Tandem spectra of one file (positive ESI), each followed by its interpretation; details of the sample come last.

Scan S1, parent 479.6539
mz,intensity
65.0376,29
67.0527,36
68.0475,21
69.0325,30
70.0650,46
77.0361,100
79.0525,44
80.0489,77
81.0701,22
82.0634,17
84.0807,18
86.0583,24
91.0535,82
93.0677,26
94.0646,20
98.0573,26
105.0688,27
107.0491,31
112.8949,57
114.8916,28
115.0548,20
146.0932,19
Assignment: Fragments with one fitting formula: 115.0548 C9H7+, 107.0491 C7H7O+, 84.0807 C5H10N+, 81.0701 C6H9+, 70.0650 C4H8N+. Often a marker: 84.0807 (lysine or pipecolate immonium), 70.0650 (proline immonium); isomers are possible. Retention 2.4 min.

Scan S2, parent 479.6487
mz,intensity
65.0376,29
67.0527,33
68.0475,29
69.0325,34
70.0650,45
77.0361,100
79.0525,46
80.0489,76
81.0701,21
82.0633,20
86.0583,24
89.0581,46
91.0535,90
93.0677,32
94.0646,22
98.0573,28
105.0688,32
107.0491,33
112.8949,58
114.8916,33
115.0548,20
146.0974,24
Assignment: Fragments with one fitting formula: 115.0548 C9H7+, 107.0491 C7H7O+, 81.0701 C6H9+, 70.0650 C4H8N+. Often a marker: 70.0650 (proline immonium); isomers are possible. Retention 2.5 min.

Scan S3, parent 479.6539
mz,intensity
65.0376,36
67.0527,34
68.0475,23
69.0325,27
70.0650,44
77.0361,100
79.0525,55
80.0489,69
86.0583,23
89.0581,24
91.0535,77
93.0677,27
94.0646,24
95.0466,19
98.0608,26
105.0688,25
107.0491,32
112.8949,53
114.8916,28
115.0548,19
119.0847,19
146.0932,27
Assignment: Fragments with one fitting formula: 115.0548 C9H7+, 107.0491 C7H7O+, 70.0650 C4H8N+. Often a marker: 70.0650 (proline immonium); isomers are possible. Retention 2.5 min.

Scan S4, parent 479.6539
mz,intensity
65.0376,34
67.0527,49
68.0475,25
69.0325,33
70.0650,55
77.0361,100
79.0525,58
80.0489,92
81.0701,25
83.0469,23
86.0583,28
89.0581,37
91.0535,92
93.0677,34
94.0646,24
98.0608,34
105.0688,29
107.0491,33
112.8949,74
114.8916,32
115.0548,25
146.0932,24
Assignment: Fragments with one fitting formula: 115.0548 C9H7+, 107.0491 C7H7O+, 81.0701 C6H9+, 70.0650 C4H8N+. Often a marker: 70.0650 (proline immonium); isomers are possible. Retention 2.5 min.

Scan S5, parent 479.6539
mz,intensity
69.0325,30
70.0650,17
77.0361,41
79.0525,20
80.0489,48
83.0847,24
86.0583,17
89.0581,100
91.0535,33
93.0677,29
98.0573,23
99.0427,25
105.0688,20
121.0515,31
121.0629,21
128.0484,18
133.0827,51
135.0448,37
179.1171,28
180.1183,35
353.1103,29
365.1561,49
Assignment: Fragments with one fitting formula: 70.0650 C4H8N+. Often a marker: 70.0650 (proline immonium); isomers are possible. Retention 2.5 min.

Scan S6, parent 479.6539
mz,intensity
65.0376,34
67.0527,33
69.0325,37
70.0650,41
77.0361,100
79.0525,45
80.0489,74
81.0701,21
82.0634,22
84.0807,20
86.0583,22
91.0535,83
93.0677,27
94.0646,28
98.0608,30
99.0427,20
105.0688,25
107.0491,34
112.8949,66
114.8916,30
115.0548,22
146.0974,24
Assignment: Fragments with one fitting formula: 115.0548 C9H7+, 107.0491 C7H7O+, 84.0807 C5H10N+, 81.0701 C6H9+, 70.0650 C4H8N+. Often a marker: 84.0807 (lysine or pipecolate immonium), 70.0650 (proline immonium); isomers are possible. Retention 2.5 min.

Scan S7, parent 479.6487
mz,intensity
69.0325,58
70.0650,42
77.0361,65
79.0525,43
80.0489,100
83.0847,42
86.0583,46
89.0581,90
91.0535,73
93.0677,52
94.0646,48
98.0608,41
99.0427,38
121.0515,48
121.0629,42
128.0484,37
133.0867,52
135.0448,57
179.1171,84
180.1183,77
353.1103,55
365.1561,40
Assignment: Fragments with one fitting formula: 70.0650 C4H8N+. Often a marker: 70.0650 (proline immonium); isomers are possible. Retention 2.5 min.

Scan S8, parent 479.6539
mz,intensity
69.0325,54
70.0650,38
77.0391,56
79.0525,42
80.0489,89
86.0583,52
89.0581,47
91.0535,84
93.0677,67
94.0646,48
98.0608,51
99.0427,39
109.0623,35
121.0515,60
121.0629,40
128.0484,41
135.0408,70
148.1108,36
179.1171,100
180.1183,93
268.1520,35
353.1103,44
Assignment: Fragments with one fitting formula: 70.0650 C4H8N+. Often a marker: 70.0650 (proline immonium); isomers are possible. Retention 2.4 min.

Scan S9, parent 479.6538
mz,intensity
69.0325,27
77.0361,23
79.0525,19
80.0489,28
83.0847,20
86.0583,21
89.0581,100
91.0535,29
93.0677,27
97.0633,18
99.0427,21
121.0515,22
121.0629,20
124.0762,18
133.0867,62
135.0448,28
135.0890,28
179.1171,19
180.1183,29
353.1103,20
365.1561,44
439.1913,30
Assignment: Fragments with one fitting formula: 124.0762 C7H10NO+. Retention 2.5 min.

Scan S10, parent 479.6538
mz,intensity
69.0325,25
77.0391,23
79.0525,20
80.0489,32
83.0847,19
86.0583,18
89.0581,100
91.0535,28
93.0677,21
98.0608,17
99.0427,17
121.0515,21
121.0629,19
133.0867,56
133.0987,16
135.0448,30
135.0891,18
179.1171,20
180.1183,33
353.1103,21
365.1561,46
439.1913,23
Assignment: Unknown. Retention 2.5 min.

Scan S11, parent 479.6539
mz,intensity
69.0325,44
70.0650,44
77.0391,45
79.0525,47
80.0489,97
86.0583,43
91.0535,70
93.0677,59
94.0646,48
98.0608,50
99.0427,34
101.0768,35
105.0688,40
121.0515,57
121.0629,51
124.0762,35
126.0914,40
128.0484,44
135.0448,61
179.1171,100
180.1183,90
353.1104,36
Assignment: Fragments with one fitting formula: 126.0914 C7H12NO+, 124.0762 C7H10NO+, 70.0650 C4H8N+. Often a marker: 70.0650 (proline immonium); isomers are possible. Retention 2.4 min.

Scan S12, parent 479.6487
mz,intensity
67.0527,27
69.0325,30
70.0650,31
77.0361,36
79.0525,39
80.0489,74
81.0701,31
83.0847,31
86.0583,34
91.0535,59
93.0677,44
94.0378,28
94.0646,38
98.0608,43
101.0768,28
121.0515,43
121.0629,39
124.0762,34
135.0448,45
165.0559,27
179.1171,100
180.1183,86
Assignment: Fragments with one fitting formula: 124.0762 C7H10NO+, 81.0701 C6H9+, 70.0650 C4H8N+. Often a marker: 70.0650 (proline immonium); isomers are possible. Retention 2.4 min.

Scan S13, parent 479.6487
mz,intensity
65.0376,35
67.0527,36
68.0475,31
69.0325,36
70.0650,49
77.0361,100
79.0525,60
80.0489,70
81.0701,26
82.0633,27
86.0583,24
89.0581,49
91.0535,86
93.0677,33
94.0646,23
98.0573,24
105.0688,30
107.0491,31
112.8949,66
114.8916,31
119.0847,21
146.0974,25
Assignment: Fragments with one fitting formula: 107.0491 C7H7O+, 81.0701 C6H9+, 70.0650 C4H8N+. Often a marker: 70.0650 (proline immonium); isomers are possible. Retention 2.5 min.

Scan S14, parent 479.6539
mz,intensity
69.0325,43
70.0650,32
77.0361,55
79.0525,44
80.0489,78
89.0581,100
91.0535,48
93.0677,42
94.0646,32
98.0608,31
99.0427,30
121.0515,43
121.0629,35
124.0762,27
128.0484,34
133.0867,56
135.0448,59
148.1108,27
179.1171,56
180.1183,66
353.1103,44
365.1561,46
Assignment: Fragments with one fitting formula: 124.0762 C7H10NO+, 70.0650 C4H8N+. Often a marker: 70.0650 (proline immonium); isomers are possible. Retention 2.5 min.

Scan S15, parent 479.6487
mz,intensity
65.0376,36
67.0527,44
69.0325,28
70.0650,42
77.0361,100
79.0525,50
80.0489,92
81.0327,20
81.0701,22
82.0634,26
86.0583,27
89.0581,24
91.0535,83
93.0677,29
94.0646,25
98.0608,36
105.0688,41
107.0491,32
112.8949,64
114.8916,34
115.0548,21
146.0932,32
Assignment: Fragments with one fitting formula: 115.0548 C9H7+, 107.0491 C7H7O+, 81.0701 C6H9+, 70.0650 C4H8N+. Often a marker: 70.0650 (proline immonium); isomers are possible. Retention 2.5 min.

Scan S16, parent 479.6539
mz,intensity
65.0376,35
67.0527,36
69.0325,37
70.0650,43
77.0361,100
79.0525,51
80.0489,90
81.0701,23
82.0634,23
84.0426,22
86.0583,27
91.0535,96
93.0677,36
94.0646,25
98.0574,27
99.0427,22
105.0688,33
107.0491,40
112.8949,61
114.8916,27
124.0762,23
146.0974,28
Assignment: Fragments with one fitting formula: 124.0762 C7H10NO+, 107.0491 C7H7O+, 81.0701 C6H9+, 70.0650 C4H8N+. Often a marker: 70.0650 (proline immonium); isomers are possible. Retention 2.4 min.

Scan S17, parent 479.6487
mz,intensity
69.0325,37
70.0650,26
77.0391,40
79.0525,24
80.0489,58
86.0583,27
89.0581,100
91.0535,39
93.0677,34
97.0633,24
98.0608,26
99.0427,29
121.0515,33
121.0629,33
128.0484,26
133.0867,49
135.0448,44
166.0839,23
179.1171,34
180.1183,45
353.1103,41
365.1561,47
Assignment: Fragments with one fitting formula: 70.0650 C4H8N+. Often a marker: 70.0650 (proline immonium); isomers are possible. Retention 2.5 min.

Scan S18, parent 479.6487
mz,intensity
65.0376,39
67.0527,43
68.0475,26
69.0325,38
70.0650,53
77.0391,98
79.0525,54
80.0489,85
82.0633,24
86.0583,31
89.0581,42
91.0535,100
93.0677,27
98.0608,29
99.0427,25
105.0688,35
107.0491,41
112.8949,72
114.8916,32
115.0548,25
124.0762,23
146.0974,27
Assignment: Fragments with one fitting formula: 124.0762 C7H10NO+, 115.0548 C9H7+, 107.0491 C7H7O+, 70.0650 C4H8N+. Often a marker: 70.0650 (proline immonium); isomers are possible. Retention 2.5 min.

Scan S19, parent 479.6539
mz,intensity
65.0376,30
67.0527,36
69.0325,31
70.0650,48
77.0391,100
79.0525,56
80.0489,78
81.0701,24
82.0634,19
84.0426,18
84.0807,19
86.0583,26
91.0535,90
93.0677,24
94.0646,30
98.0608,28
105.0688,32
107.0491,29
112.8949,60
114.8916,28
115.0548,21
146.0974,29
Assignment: Fragments with one fitting formula: 115.0548 C9H7+, 107.0491 C7H7O+, 84.0807 C5H10N+, 81.0701 C6H9+, 70.0650 C4H8N+. Often a marker: 84.0807 (lysine or pipecolate immonium), 70.0650 (proline immonium); isomers are possible. Retention 2.4 min.

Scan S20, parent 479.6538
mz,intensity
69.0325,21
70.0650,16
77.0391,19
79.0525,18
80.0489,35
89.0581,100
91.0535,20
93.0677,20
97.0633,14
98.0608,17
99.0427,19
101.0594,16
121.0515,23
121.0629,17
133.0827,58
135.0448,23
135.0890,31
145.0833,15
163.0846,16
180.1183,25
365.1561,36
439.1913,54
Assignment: Fragments with one fitting formula: 101.0594 C5H9O2+, 70.0650 C4H8N+. Often a marker: 70.0650 (proline immonium); isomers are possible. Retention 2.5 min.

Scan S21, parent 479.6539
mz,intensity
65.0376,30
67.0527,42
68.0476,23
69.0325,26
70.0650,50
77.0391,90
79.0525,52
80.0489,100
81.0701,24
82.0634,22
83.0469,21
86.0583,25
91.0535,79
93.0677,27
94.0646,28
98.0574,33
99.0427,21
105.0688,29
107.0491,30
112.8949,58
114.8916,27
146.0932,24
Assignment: Fragments with one fitting formula: 107.0491 C7H7O+, 81.0701 C6H9+, 70.0650 C4H8N+. Often a marker: 70.0650 (proline immonium); isomers are possible. Retention 2.4 min.

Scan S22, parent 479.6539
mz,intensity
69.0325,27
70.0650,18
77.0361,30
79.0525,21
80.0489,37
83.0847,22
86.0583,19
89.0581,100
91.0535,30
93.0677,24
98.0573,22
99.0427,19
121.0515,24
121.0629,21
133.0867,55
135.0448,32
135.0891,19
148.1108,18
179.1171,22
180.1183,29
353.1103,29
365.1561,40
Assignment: Fragments with one fitting formula: 70.0650 C4H8N+. Often a marker: 70.0650 (proline immonium); isomers are possible. Retention 2.5 min.

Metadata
Species named by the depositors: Water
Study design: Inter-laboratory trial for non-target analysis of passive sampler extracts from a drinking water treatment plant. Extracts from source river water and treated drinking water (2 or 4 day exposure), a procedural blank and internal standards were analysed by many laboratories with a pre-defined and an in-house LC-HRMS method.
Method: in-house method, reversed-phase LC-HRMS
Material: drinking water passive sampler extract
